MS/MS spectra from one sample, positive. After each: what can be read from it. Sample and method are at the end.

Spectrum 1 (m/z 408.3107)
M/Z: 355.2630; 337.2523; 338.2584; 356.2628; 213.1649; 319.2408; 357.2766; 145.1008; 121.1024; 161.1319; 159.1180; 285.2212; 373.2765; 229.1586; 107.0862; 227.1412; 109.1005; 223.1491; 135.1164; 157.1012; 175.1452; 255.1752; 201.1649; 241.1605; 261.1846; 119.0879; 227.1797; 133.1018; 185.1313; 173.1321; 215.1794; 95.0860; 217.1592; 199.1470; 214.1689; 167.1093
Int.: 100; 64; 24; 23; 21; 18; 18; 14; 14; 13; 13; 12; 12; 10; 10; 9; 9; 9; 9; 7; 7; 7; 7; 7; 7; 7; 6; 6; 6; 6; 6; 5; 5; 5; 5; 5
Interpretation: [M+NH4]+ of C24H38O4; a weak lead is 7alpha-hydroxy-3-oxo-5beta-cholan-24-oate, CC(CCC(=O)O)C1CCC2C3C(O)CC4CC(=O)CCC4(C)C3CCC12C or something close to it. Eluted at 6.4 min.
Assigned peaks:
m/z 95.0860 C7H11+
m/z 107.0862 C8H11+
m/z 109.1005 C8H13+
m/z 133.1018 C10H13+
m/z 135.1164 C10H15+
m/z 145.1008 C11H13+
m/z 157.1012 C12H13+
m/z 161.1319 C12H17+
m/z 173.1321 C13H17+
m/z 213.1649 C16H21+
m/z 215.1794 C16H23+
m/z 217.1592 C15H21O+
m/z 223.1491 C17H19+
m/z 261.1846 C17H25O2+
m/z 337.2523 C24H33O+ loss of H9NO3
m/z 355.2630 C24H35O2+ loss of 2 H2O + NH3
Candidates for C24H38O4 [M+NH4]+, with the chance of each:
7alpha-hydroxy-3-oxo-5beta-cholan-24-oate, CC(CCC(=O)O)C1CCC2C3C(O)CC4CC(=O)CCC4(C)C3CCC12C, p=0.41
12alpha-hydroxy-3-oxo-5beta-cholan-24-oate, CC(CCC(=O)O)C1CCC2C3CCC4CC(=O)CCC4(C)C3CC(O)C12C, p=0.24
3beta-Hydroxy-11-oxo-5beta-cholan-24-oic Acid, CC(CCC(=O)O)C1CCC2C3CCC4CC(O)CCC4(C)C3C(=O)CC12C, p=0.06
CC(CCC(=O)O)C1CCC2C3CC(=O)C4CC(O)CCC4(C)C3CCC12C, p=0.05
something else, p=0.24

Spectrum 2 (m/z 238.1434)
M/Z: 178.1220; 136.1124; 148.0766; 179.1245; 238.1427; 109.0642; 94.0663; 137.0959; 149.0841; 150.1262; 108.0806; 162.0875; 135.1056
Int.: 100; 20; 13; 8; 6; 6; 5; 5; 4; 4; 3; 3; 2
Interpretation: Likely formula C13H19NO3 ([M+H]+, ion C13H20NO3+). Eluted at 5.4 min.
Assigned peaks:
m/z 109.0642 C7H9O+
m/z 136.1124 C9H14N+
m/z 137.0959 C9H13O+
m/z 148.0766 C9H10NO+ loss of C4H10O2
m/z 178.1220 C11H16NO+ loss of C2H4O2
m/z 238.1427 precursor

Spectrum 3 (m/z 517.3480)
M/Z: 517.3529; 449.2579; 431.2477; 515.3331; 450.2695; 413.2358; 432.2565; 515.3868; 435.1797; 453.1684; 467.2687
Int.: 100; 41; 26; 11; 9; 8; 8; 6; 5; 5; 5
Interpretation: Tentative composition C29H50NaO6+. Eluted at 6.3 min.

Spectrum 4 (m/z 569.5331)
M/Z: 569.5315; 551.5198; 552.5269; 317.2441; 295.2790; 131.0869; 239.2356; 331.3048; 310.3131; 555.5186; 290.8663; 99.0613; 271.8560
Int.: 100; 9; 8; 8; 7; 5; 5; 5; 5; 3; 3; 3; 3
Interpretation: Reads as inorganic or metal-containing ion. A better scan would help confirm this. Eluted at 8.7 min.

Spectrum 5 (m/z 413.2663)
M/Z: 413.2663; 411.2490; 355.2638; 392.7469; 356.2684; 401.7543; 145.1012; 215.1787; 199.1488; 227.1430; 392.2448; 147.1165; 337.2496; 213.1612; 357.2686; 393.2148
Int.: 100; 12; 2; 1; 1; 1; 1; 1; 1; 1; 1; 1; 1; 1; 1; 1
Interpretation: Ion formula C24H38NaO4+; adduct and structure open. Eluted at 6.1 min.

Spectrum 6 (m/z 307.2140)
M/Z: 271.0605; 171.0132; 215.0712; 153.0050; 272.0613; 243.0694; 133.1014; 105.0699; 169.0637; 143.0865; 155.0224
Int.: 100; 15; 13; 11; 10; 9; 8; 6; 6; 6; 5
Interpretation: By mass alone: 133.1014 C10H13+, 105.0699 C8H9+. Eluted at 4.8 min.

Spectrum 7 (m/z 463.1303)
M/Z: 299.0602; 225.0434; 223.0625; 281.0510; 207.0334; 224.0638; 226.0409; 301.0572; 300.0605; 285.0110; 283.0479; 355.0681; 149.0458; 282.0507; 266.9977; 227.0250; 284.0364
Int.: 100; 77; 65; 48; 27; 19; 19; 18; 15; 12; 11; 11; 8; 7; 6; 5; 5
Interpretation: By mass alone: 149.0458 C6H5N4O+. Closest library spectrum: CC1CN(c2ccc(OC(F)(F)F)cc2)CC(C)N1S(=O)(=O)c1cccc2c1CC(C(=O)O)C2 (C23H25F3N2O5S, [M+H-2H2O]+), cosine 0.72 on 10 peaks; too weak to name it. Eluted at 8.1 min.

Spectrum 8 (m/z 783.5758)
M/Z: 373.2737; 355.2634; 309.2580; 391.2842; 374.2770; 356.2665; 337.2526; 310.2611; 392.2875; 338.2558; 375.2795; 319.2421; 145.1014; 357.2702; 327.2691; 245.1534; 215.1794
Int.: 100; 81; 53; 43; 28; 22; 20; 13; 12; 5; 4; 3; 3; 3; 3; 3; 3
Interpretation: [M+H]+ of C48H78O8; a weak lead is CC(CCC(=O)O)C1CCC2C3C(O)CC4CC(OC(=O)CCC(C)C5CCC6C7C(O)CC8CC(O)CCC8(C)C7CC(O)C56C)CCC4(C)C3CCC12C or something close to it. A better scan would help confirm this. Eluted at 6.1 min.
Assigned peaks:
m/z 309.2580 C23H33+
m/z 337.2526 C24H33O+
m/z 355.2634 C24H35O2+
m/z 373.2737 C24H37O3+
m/z 391.2842 C24H39O4+
Candidates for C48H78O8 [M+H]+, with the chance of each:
CC(CCC(=O)O)C1CCC2C3C(O)CC4CC(OC(=O)CCC(C)C5CCC6C7C(O)CC8CC(O)CCC8(C)C7CC(O)C56C)CCC4(C)C3CCC12C, p=0.27
CC(CCC(=O)OC1CCC2(C)C(C1)CC(O)C1C2CC(O)C2(C)C(C(C)CCC(=O)O)CCC12)C1CCC2C3CCC4CC(O)CCC4(C)C3CC(O)C12C, p=0.07
CC(CCC(=O)OC1CCC2(C)C(C1)CC(O)C1C2CC(O)C2(C)C(C(C)CCC(=O)O)CCC12)C1CCC2C3C(O)CC4CC(O)CCC4(C)C3CCC12C, p=0.05
something else, p=0.61

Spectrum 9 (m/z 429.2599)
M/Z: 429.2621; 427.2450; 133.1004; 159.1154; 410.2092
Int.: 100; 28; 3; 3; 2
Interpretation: Ion formula C24H38NaO5+; adduct and structure open. A better scan would help confirm this. Eluted at 4.9 min.

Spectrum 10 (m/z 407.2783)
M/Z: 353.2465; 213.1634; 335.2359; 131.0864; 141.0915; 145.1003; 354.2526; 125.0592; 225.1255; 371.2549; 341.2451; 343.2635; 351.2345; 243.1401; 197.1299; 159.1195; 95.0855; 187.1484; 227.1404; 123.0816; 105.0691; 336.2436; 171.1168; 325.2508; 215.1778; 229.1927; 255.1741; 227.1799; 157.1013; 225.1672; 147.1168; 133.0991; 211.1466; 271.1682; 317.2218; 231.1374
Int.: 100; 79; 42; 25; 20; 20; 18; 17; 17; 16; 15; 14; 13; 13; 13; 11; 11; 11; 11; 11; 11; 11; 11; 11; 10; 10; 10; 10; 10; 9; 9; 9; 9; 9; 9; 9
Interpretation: Likely formula C24H38O5 ([M+H]+, ion C24H39O5+). Eluted at 5.6 min.

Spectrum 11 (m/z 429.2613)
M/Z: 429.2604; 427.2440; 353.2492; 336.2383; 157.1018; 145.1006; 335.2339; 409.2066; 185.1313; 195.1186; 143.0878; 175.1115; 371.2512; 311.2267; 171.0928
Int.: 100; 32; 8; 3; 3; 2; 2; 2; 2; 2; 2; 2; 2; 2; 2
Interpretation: Ion formula C24H38NaO5+; adduct and structure open. Eluted at 5.3 min.

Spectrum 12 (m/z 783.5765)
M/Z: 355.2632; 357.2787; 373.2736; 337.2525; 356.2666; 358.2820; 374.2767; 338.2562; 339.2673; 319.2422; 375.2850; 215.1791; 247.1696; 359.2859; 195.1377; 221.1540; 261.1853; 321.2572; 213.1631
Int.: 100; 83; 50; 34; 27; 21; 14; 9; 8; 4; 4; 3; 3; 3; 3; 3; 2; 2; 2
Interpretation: [M+H]+ of C48H78O8; a weak lead is CC(CCC(=O)O)C1CCC2C3C(O)CC4CC(OC(=O)CCC(C)C5CCC6C7C(O)CC8CC(O)CCC8(C)C7CC(O)C56C)CCC4(C)C3CCC12C or something close to it. Eluted at 6.4 min.
Assigned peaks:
m/z 337.2525 C24H33O+
m/z 339.2673 C24H35O+
m/z 355.2632 C24H35O2+
m/z 357.2787 C24H37O2+
m/z 373.2736 C24H37O3+
Candidates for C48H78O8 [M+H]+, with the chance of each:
CC(CCC(=O)O)C1CCC2C3C(O)CC4CC(OC(=O)CCC(C)C5CCC6C7C(O)CC8CC(O)CCC8(C)C7CC(O)C56C)CCC4(C)C3CCC12C, p=0.38
CC(CCC(=O)OC1CCC2(C)C(C1)CC(O)C1C2CC(O)C2(C)C(C(C)CCC(=O)O)CCC12)C1CCC2C3CCC4CC(O)CCC4(C)C3CC(O)C12C, p=0.10
CC(CCC(=O)OC1CCC2(C)C(C1)CC(O)C1C2CC(O)C2(C)C(C(C)CCC(=O)O)CCC12)C1CCC2C3C(O)CC4CC(O)CCC4(C)C3CCC12C, p=0.07
something else, p=0.45

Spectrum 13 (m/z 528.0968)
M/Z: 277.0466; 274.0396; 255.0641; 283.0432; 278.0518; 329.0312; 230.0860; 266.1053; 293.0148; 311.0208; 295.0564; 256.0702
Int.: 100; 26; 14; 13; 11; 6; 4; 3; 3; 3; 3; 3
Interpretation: Formula candidates: C23H24ClN3NaO6S+ (score 0.09, explains 97%). Eluted at 4.4 min.

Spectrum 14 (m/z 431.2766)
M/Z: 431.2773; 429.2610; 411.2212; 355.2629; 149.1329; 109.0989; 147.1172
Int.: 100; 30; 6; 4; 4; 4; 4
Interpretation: Ion formula C24H40NaO5+; adduct and structure open. Eluted at 5.6 min.

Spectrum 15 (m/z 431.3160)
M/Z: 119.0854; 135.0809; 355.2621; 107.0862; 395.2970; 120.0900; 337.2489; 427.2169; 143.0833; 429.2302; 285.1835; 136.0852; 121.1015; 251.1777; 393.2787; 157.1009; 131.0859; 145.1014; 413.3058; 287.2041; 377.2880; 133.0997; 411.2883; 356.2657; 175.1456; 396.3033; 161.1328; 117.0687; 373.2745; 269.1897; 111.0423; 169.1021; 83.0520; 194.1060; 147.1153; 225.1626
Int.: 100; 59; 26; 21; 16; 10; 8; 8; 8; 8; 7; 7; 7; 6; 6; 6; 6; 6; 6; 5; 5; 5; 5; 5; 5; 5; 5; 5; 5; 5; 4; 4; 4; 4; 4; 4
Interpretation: Likely formula C27H42O4 ([M+H]+, ion C27H43O4+). Eluted at 6.2 min.
Assigned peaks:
m/z 107.0862 C8H11+
m/z 119.0854 C9H11+
m/z 121.1015 C9H13+
m/z 131.0859 C10H11+
m/z 135.0809 C9H11O+
m/z 145.1014 C11H13+
m/z 157.1009 C12H13+
m/z 161.1328 C12H17+
m/z 169.1021 C13H13+
m/z 269.1897 C19H25O+
m/z 373.2745 C24H37O3+ loss of C3H6O
m/z 413.3058 C27H41O3+ loss of H2O

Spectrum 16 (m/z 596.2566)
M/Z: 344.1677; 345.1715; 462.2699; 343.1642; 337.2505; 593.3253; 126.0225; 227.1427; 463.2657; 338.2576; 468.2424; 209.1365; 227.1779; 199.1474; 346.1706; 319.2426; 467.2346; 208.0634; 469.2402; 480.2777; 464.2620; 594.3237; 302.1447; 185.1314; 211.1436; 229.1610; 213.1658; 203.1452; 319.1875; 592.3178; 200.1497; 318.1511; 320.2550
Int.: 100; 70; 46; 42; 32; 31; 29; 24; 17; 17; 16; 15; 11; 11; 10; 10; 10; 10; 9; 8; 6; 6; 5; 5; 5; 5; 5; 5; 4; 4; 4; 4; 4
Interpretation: [M+H]+ of C26H45NO10S2; a weak lead is 3-Sulfocholyltaurine, CC(CCC(=O)NCCS(=O)(=O)O)C1CCC2C3C(O)CC4CC(OS(=O)(=O)O)CCC4(C)C3CC(O)C12C or something close to it. Likely class: Steroids and steroid derivatives. Eluted at 4.5 min.
Assigned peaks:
m/z 126.0225 C2H8NO3S+
m/z 199.1474 C15H19+
m/z 208.0634 C7H14NO4S+
m/z 209.1365 C13H21S+
m/z 227.1427 C16H19O+
m/z 302.1447 C10H24NO9+
m/z 319.2426 C24H31+
m/z 343.1642 C17H29NO2S2+•
m/z 468.2424 C24H38NO6S+
Candidates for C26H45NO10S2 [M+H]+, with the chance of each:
3-Sulfocholyltaurine, CC(CCC(=O)NCCS(=O)(=O)O)C1CCC2C3C(O)CC4CC(OS(=O)(=O)O)CCC4(C)C3CC(O)C12C, p=0.42
CC(CCC(=O)NCCS(=O)(=O)O)C1CCC2C3C(OS(=O)(=O)O)CC4CC(O)CCC4(C)C3CC(O)C12C, p=0.06
something else, p=0.52

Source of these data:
Source: Acinonyx jubatus
MS platform: maXis
Study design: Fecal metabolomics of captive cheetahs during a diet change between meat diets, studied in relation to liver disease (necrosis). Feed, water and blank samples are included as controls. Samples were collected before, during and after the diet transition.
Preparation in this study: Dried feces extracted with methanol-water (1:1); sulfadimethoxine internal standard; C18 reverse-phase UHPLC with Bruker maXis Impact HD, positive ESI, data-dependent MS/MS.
Material: feces
Health: healthy
Time: DAY 16
Method: C18 positive ESI maXis
Treatment: diet change to new meat diet
Title: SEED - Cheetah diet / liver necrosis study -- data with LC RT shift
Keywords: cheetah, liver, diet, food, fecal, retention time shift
